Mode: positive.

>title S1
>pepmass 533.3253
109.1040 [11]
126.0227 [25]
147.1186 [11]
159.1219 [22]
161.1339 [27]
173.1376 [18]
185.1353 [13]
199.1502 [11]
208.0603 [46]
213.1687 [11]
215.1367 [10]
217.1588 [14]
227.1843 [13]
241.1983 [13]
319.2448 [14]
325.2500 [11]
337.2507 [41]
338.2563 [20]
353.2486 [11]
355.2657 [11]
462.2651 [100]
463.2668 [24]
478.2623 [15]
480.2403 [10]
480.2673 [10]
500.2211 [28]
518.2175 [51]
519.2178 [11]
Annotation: Likely Taurocholic acid, CC(CCC(=O)NCCS(=O)(=O)O)C1CCC2C3C(O)CC4CC(O)CCC4(C)C3CC(O)C12C or a close isomer (C26H45NO7S, [M+NH4]+). Likely class: Steroids and steroid derivatives. A better scan would help confirm this. Retention 229 s.
Peak formulas, by exact mass: 325.2500 = C18H33N2O3+ | 227.1843 = C14H27S+ | 217.1588 = C15H21O+ | 213.1687 = C13H25S+ | 208.0603 = C10H10NO4+ | 199.1502 = C15H19+ | 173.1376 = C10H21S+ | 161.1339 = C12H17+ | 159.1219 = C9H19S+ | 147.1186 = C11H15+ | 126.0227 = C2H8NO3S+
Possible structures for C26H45NO7S [M+NH4]+ (probability): Taurocholic acid, CC(CCC(=O)NCCS(=O)(=O)O)C1CCC2C3C(O)CC4CC(O)CCC4(C)C3CC(O)C12C (0.39) | CC(CCC(=O)NCCS(=O)(=O)O)C1CCC2(O)C3C(O)CC4CC(O)CCC4(C)C3CCC12C (0.08) | CC(CCC(=O)NCCS(=O)(=O)O)C1CCC2C3(O)CCC4CC(O)CCC4(C)C3CC(O)C12C (0.06) | CC(CCC(=O)NCCS(=O)(=O)O)C1CCC2C3C(O)CC4CC(O)CCC4(C)C3(O)CCC12C (0.04) | CC(CCC(=O)NCCS(=O)(=O)O)C1CCC2C3C(O)CC4CC(O)CCC4(C)C3C(O)CC12C (0.03) | something else (0.40)

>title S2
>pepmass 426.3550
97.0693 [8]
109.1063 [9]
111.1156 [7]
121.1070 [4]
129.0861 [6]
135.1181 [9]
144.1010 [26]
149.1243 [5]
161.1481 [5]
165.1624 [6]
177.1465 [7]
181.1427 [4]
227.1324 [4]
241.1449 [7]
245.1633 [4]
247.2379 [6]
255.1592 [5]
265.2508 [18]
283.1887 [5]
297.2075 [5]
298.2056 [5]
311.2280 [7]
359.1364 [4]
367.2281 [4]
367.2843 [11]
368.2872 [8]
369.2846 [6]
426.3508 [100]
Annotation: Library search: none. Formula: undetermined. Precursor loses C3H9N to 367.2843. By mass alone: 135.1181 C10H15+. Retention 362 s.

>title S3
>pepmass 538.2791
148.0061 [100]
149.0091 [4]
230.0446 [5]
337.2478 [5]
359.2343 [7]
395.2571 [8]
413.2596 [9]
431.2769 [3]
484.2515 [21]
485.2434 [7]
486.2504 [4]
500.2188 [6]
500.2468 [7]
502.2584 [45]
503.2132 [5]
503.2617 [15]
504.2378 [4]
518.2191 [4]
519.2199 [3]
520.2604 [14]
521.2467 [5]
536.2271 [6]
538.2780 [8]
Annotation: C26H45NNaO7S+; most likely C26H45NO7S as [M+Na]+. No structure assigned. Likely class: Steroids and steroid derivatives. Retention 259 s.
Possible structures for C26H45NO7S [M+Na]+ (probability): CC(CCC(=O)NCCS(=O)(=O)O)C1CCC2C3C(O)CC4CC(O)CCC4(C)C3(O)CCC12C (0.06) | CC(CCC(=O)NCCS(=O)(=O)O)C1CCC2C3(O)CCC4CC(O)CCC4(C)C3CC(O)C12C (0.05) | CC(CCC(=O)NCCS(=O)(=O)O)C1C(O)CC2C3C(O)CC4CC(O)CCC4(C)C3CCC21C (0.05) | CC(CCC(=O)NCCS(=O)(=O)O)C1CCC2(O)C3C(O)CC4CC(O)CCC4(C)C3CCC12C (0.05) | something else (0.79)

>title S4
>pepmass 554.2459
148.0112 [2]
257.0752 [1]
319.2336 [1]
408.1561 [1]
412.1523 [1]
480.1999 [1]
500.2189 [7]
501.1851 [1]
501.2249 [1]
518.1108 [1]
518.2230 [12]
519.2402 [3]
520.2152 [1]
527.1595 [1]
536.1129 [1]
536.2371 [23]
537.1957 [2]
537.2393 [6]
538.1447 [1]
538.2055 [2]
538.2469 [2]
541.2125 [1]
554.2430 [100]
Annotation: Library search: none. Formula: undetermined. Precursor loses H2O to 536.2371, 3 H2O to 500.2189. Retention 227 s.

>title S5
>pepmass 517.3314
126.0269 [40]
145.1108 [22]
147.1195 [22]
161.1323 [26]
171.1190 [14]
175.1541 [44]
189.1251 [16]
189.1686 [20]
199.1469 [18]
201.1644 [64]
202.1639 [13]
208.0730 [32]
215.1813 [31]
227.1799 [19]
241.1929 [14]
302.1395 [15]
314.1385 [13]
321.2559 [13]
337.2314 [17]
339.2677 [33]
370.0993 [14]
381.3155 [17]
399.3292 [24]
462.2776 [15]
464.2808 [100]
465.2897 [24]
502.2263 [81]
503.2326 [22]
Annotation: C26H49N2O6S+; most likely C26H45NO6S as [M+NH4]+. No structure assigned. Likely class: Steroids and steroid derivatives. Retention 288 s.
Peak formulas, by exact mass: 464.2808 = C26H42NO4S+ (2 H2O + NH3 lost) | 399.3292 = C24H47O2S+ | 381.3155 = C22H41N2O3+ | 241.1929 = C13H25N2O2+ | 227.1799 = C17H23+ | 215.1813 = C16H23+ | 202.1639 = C11H24NS+ | 201.1644 = C15H21+ | 189.1686 = C11H25S+ | 189.1251 = C8H17N2O3+ | 175.1541 = C10H23S+ | 171.1190 = C13H15+ | 161.1323 = C12H17+ | 147.1195 = C8H19S+
Possible structures for C26H45NO6S [M+NH4]+ (probability): Taurodeoxycholic acid, CC(CCC(=O)NCCS(=O)(=O)O)C1CCC2C3CCC4CC(O)CCC4(C)C3CC(O)C12C (0.20) | CC(CCC(=O)NCCS(=O)(=O)O)C1CCC2C1C(C)CC1C2C(O)CC2CC(O)CCC21C (0.09) | CC(CCC(=O)NCCS(=O)(=O)O)C1CCC2C3C(O)CC4C(O)CCCC4(C)C3CCC12C (0.05) | something else (0.66)

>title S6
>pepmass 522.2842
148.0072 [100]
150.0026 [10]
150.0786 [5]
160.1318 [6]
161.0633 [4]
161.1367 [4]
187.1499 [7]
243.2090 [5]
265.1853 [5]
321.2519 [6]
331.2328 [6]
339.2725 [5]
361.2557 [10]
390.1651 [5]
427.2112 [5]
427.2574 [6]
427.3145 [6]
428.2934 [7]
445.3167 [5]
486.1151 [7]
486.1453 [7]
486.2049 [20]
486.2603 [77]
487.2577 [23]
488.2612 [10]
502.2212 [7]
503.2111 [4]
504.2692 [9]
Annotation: C26H45NNaO6S+; most likely C26H45NO6S as [M+Na]+. No structure assigned. Retention 310 s.

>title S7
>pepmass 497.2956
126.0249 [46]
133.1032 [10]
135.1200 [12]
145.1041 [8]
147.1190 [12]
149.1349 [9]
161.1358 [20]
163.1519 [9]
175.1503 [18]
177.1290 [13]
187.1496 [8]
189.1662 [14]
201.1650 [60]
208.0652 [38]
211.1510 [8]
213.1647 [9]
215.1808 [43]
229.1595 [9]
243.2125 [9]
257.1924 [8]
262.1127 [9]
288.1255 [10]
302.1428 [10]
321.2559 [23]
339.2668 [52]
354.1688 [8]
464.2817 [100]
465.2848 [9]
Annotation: C27H45O6S+; most likely C27H48O8S as [M+H-2H2O]+. No structure assigned. Likely class: Steroids and steroid derivatives. A better scan would help confirm this. Retention 285 s.
Peak formulas, by exact mass: 339.2668 = C24H35O+ | 321.2559 = C24H33+ | 243.2125 = C18H27+ | 229.1595 = C16H21O+ | 215.1808 = C16H23+ | 213.1647 = C16H21+ | 201.1650 = C15H21+ | 187.1496 = C14H19+ | 177.1290 = C12H17O+ | 175.1503 = C13H19+ | 161.1358 = C9H21S+ | 149.1349 = C11H17+ | 147.1190 = C11H15+ | 145.1041 = C8H17S+ | 133.1032 = C10H13+
Possible structures for C27H48O8S [M+H-2H2O]+ (probability): CC(COS(=O)(=O)O)C(O)CCC(C)C1CCC2C3C(O)CC4CC(O)CCC4(C)C3CC(O)C12C (0.04) | CC(CO)C(CCC(C)C1CCC2C3C(O)CC4CC(O)CCC4(C)C3CC(O)C12C)OS(=O)(=O)O (in silico) (0.03) | 5b-Cyprinol sulfate, CC(CCCC(CO)COS(=O)(=O)O)C1CCC2C3C(O)CC4CC(O)CCC4(C)C3CC(O)C12C (0.03) | something else (0.90)

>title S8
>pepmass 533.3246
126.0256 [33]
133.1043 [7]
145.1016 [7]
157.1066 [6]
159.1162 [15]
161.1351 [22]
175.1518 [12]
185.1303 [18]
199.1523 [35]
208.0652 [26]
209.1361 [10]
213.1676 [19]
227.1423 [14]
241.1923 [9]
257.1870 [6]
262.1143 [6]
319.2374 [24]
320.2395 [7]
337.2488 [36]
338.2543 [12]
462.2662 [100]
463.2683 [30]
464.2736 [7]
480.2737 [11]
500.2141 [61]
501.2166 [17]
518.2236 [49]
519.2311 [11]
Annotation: Likely Taurocholic acid, CC(CCC(=O)NCCS(=O)(=O)O)C1CCC2C3C(O)CC4CC(O)CCC4(C)C3CC(O)C12C or a close isomer (C26H45NO7S, [M+NH4]+). Likely class: Steroids and steroid derivatives. A better scan would help confirm this. Retention 233 s.
Peak formulas, by exact mass: 337.2488 = C19H33N2O3+ | 319.2374 = C19H31N2O2+ | 257.1870 = C13H25N2O3+ | 241.1923 = C13H25N2O2+ | 213.1676 = C13H25S+ | 209.1361 = C13H21S+ | 208.0652 = C7H14NO4S+ | 199.1523 = C12H23S+ | 185.1303 = C9H17N2O2+ | 175.1518 = C10H23S+ | 161.1351 = C9H21S+ | 159.1162 = C12H15+ | 157.1066 = C9H17S+ | 145.1016 = C11H13+ | 133.1043 = C7H17S+
Possible structures for C26H45NO7S [M+NH4]+ (probability): Taurocholic acid, CC(CCC(=O)NCCS(=O)(=O)O)C1CCC2C3C(O)CC4CC(O)CCC4(C)C3CC(O)C12C (0.43) | CC(CCC(=O)NCCS(=O)(=O)O)C1CCC2(O)C3C(O)CC4CC(O)CCC4(C)C3CCC12C (0.09) | CC(CCC(=O)NCCS(=O)(=O)O)C1CCC2C3(O)CCC4CC(O)CCC4(C)C3CC(O)C12C (0.07) | CC(CCC(=O)NCCS(=O)(=O)O)C1CCC2C3C(O)CC4CC(O)CCC4(C)C3(O)CCC12C (0.04) | CC(CCC(=O)NCCS(=O)(=O)O)C1CCC2C3C(O)CC4CC(O)CCC4(C)C3C(O)CC12C (0.04) | something else (0.33)

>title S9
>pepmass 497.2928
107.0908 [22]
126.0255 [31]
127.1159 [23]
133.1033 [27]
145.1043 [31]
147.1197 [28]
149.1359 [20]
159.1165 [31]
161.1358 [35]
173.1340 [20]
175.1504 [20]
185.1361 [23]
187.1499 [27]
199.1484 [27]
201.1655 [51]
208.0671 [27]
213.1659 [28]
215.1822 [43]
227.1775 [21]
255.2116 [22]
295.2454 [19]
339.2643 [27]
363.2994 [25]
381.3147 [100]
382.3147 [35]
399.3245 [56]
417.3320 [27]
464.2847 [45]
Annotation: The ion is C27H45O6S+. Likely class: Steroids and steroid derivatives. Retention 295 s.
Peak formulas, by exact mass: 399.3245 = C27H43O2+ (H2O4S lost) | 255.2116 = C19H27+ | 201.1655 = C15H21+ | 199.1484 = C15H19+ | 187.1499 = C14H19+ | 185.1361 = C11H21S+ | 173.1340 = C13H17+ | 161.1358 = C9H21S+ | 159.1165 = C12H15+ | 147.1197 = C8H19S+ | 145.1043 = C8H17S+ | 133.1033 = C10H13+

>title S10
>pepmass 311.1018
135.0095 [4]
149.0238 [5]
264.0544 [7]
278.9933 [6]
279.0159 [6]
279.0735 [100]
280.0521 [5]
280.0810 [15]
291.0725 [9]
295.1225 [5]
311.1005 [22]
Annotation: Tentatively COC(=O)c1cccnc1Nc1cccc(C(F)(F)F)c1C (C15H13F3N2O2, [M+H]+). Retention 403 s.
Peak formulas, by exact mass: 311.1005 = C15H14F3N2O2+ (precursor) | 279.0735 = C14H10F3N2O+ (CH4O lost)
Possible structures for C15H13F3N2O2 [M+H]+ (probability): COC(=O)c1cccnc1Nc1cccc(C(F)(F)F)c1C (0.67) | something else (0.33)

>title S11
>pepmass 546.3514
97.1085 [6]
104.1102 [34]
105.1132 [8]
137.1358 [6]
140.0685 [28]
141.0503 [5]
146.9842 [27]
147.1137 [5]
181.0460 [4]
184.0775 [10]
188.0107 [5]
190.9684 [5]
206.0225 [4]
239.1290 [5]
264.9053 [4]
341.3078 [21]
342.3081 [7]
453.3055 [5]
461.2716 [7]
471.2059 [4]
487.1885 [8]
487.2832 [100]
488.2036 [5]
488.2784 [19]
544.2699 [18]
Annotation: A weak lead: LPC 18:0, C26H54NO7P, [M+Na]+. Retention 387 s.
Peak formulas, by exact mass: 488.2784 = C22H44NNaO7P+ (C4H10 lost) | 487.2832 = C23H45NaO7P+ (C3H9N lost) | 341.3078 = C21H41O3+ | 184.0775 = C12H10NO+ | 140.0685 = C5H11NNaO2+

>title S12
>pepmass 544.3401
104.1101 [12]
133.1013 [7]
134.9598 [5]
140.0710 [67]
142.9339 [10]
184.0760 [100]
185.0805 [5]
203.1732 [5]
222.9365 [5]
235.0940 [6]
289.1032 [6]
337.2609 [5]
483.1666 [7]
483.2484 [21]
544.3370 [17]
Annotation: Best ion formula, uncertain: C28H51NO7P+. Likely class: Glycerophospholipids. Retention 348 s.
Peak formulas, by exact mass: 544.3370 = C28H51NO7P+ (precursor) | 140.0710 = C7H10NO2+ | 133.1013 = C10H13+

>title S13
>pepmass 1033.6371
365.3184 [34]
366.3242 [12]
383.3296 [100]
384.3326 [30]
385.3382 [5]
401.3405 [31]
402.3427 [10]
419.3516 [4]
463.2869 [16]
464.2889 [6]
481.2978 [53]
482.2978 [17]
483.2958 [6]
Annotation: Best ion formula, uncertain: C54H97O14S2+. Retention 323 s.
Peak formulas, by exact mass: 419.3516 = C27H47O3+ | 401.3405 = C27H45O2+ | 383.3296 = C27H43O+ | 365.3184 = C27H41+

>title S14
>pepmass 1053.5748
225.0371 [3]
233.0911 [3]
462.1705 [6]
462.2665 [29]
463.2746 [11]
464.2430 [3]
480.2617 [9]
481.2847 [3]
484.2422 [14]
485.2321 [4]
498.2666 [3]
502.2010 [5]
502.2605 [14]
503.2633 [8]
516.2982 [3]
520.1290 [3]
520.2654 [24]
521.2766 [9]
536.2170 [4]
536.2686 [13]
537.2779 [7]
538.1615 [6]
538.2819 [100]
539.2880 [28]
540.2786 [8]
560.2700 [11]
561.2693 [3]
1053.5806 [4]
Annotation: The ion is C52H90N2NaO14S2+. Much of the strong signal is not assigned to this ion. Retention 230 s.

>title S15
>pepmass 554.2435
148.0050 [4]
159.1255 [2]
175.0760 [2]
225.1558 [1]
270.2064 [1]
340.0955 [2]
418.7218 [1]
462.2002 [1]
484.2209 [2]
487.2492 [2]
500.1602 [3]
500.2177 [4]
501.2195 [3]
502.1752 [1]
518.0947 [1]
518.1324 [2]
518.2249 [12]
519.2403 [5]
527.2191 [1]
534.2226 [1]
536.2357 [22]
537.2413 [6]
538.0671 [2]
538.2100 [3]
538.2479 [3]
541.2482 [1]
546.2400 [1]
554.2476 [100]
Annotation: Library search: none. Candidate ion formulas, none certain: C27H42NO7P2+ (81% of fragment height). The first would be C27H41NO7P2 as [M+H]+. Assuming C27H42NO7P2+: fragments: 538.2100 C26H38NO7P2+, 536.2357 C27H40NO6P2+, 518.2249 C27H38NO5P2+, 501.2195 C24H39O7P2+, 462.2002 C24H34NO4P2+, 270.2064 C15H28NO3+, 175.0760 C11H11O2+. Precursor loses H2O to 536.2357, 2 H2O to 518.2249, 3 H2O to 500.2177. Retention 228 s.

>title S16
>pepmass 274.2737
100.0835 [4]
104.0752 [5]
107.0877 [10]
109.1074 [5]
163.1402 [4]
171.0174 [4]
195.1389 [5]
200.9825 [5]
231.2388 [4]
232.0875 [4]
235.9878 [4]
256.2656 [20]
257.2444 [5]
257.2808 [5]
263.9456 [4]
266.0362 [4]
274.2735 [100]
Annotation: Best ion formula, uncertain: C16H36NO2+. Retention 286 s.

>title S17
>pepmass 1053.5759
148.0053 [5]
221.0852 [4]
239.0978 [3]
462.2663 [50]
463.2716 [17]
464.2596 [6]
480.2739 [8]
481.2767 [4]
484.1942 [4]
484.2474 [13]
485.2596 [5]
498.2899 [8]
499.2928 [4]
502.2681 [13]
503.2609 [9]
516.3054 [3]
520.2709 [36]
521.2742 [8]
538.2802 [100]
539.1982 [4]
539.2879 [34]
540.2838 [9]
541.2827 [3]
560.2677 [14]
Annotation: The ion is C52H90N2NaO14S2+. Much of the strong signal is not assigned to this ion. Retention 229 s.

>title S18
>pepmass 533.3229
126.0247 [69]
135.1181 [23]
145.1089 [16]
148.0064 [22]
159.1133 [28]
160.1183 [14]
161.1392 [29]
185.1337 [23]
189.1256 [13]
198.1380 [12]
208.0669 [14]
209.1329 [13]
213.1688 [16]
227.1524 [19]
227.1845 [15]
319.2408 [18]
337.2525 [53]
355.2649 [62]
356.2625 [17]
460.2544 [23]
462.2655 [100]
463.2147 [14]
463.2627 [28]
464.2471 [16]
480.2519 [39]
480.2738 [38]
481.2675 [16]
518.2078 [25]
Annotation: C26H49N2O7S+; most likely C26H45NO7S as [M+NH4]+. No structure assigned. Likely class: Steroids and steroid derivatives. Retention 248 s.
Peak formulas, by exact mass: 463.2627 = C25H39N2O4S+ (CH10O3 lost) | 227.1845 = C14H27S+ | 213.1688 = C13H25S+ | 189.1256 = C8H17N2O3+ | 185.1337 = C14H17+ | 159.1133 = C7H15N2O2+ | 148.0064 = C4H6NO3S+ | 135.1181 = C10H15+
Possible structures for C26H45NO7S [M+NH4]+ (probability): CC(CCC(=O)NCCS(=O)(=O)O)C1CCC2C3(O)CCC4CC(O)CCC4(C)C3CC(O)C12C (0.07) | taurohyocholic acid, CC(CCC(=O)NCCS(=O)(=O)O)C1CCC2C3C(O)C(O)C4CC(O)CCC4(C)C3CCC12C (0.06) | CC(CCC(=O)O)C1CCC2C3C(O)CC4CC(NCCS(=O)(=O)O)CCC4(C)C3CC(O)C12C (0.04) | something else (0.83)

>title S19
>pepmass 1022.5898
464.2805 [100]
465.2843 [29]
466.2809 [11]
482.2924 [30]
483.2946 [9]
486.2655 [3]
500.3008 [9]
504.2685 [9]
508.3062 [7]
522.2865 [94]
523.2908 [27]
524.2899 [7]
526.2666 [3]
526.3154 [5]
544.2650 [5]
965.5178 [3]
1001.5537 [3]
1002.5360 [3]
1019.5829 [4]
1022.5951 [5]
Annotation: Best ion formula, uncertain: C52H90N2NaO12S2+. The selected precursor is its M+1 isotope peak. Retention 282 s.

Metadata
Source given for the study: animalia
Mass spectrometer: maXis
Preparation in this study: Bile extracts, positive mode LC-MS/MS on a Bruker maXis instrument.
Material: bile
Method: positive mode LC-MS/MS, maXis
Title: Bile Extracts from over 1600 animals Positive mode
